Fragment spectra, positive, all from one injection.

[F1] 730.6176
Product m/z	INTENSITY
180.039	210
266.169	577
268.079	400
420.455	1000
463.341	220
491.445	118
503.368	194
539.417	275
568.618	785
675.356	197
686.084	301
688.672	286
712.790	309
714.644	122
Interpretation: The ion is C42H84NO8+. A better scan would help confirm this. RT 56.6 min.

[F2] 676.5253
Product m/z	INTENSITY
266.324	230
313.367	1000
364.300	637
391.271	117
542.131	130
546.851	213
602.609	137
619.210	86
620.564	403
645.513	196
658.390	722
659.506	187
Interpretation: The ion is C37H75NO7P+. A better scan would help confirm this. RT 56.7 min.

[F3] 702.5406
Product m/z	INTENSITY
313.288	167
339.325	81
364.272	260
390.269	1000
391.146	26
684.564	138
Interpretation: Best ion formula, uncertain: C39H77NO7P+. A better scan would help confirm this. Much of the strong signal is not assigned to this ion. RT 57.0 min.

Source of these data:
Organism or sample type: Mus musculus
MS platform: LTQ Orbitrap Velos
This injection: extract: MPLEx chloroform/methanol, lipid phase; method: LC-MS/MS lipidomics, positive mode, C18 150 mm; treatment: wild-type West Nile virus; strain: C57BL/6J; material: brain cortex; time: 1 days
Data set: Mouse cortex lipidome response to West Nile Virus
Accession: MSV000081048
